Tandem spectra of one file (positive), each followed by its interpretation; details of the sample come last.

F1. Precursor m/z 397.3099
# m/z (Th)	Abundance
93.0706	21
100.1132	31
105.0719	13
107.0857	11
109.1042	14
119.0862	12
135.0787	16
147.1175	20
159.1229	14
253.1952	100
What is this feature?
By mass alone: 147.1175 C11H15+, 119.0862 C9H11+, 107.0857 C8H11+, 100.1132 C6H14N+, 93.0706 C7H9+. RT 7.4 min.

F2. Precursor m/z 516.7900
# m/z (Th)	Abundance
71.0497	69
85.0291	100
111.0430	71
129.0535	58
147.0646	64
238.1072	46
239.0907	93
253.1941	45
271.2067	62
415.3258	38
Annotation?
By mass alone: 85.0291 C4H5O2+. RT 7.4 min.

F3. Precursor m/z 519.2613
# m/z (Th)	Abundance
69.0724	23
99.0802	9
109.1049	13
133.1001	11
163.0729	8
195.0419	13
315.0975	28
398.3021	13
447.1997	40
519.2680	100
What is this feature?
Unassigned. RT 7.4 min.

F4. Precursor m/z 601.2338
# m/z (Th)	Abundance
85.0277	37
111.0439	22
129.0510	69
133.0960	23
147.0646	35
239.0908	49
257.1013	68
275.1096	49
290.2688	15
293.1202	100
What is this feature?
Ion formula probably C24H41O17+. Confidence 0.60. RT 7.4 min.
Peak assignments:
  293.1202: C19H17O3+
  275.1096: C19H15O2+
  257.1013: C12H17O6+
  239.0908: C12H15O5+
  147.0646: C6H11O4+
  111.0439: C6H7O2+
  85.0277: C4H5O2+

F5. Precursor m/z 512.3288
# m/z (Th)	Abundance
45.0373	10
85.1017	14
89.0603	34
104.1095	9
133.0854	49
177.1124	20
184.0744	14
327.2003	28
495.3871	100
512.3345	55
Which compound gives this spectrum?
By mass alone: 89.0603 C4H9O2+, 85.1017 C6H13+. RT 7.6 min.

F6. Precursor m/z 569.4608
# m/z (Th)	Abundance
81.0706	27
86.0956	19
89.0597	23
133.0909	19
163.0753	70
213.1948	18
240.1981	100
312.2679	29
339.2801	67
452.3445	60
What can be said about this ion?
By mass alone: 89.0597 C4H9O2+, 86.0956 C5H12N+, 81.0706 C6H9+. RT 7.6 min.

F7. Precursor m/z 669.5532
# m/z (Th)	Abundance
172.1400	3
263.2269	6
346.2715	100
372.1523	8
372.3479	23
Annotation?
Ion formula probably C40H74N2NaO4+. This ion alone may not settle the call. Confidence 0.62. RT 7.6 min.
Peak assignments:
  372.3479: C22H46NO3+

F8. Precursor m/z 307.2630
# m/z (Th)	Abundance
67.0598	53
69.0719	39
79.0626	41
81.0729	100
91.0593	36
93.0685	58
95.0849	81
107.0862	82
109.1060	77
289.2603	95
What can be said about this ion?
By mass alone: 107.0862 C8H11+. RT 7.7 min.

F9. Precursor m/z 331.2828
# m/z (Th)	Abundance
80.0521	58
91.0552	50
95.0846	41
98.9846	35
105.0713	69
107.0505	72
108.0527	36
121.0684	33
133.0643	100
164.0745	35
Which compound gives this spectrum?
Formula candidates: C19H39O4+ (score 0.37, explains 43%). By mass alone: 91.0552 C7H7+. RT 7.7 min.

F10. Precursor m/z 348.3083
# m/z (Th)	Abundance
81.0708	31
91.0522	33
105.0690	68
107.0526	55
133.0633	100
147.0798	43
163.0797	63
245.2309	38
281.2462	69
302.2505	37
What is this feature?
By mass alone: 81.0708 C6H9+. RT 7.7 min.

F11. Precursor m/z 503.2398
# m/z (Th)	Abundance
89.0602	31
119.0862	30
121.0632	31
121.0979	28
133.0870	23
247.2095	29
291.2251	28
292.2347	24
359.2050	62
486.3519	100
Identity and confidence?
By mass alone: 119.0862 C9H11+, 89.0602 C4H9O2+. RT 7.7 min.

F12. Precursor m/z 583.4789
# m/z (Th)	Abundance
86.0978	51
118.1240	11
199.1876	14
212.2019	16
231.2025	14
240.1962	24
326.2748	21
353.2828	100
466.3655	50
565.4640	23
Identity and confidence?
By mass alone: 118.1240 C6H16NO+, 86.0978 C5H12N+. RT 7.8 min.

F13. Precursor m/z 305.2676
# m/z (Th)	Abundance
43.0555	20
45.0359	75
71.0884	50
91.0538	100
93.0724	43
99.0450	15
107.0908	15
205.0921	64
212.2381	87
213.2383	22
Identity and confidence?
By mass alone: 43.0555 C3H7+. RT 7.8 min.

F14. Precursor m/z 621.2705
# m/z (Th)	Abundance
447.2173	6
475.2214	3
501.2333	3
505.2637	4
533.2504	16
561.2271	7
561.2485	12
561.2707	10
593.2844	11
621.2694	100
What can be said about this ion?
Neutral losses: C2H4O2 to 561.2485. RT 7.8 min.

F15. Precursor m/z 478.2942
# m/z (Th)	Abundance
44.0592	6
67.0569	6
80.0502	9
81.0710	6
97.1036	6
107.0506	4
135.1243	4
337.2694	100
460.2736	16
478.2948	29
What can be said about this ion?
Ion formula probably C23H45NO7P+. This scan alone may not settle the call. RT 7.9 min.

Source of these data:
Source given for the study: unidentified soil organisms
Instrument: TripleTOF 5600
Method: positive mode, TripleTOF 5600
Material: soil
Title: Nitrogen deposition soil samples
Accession: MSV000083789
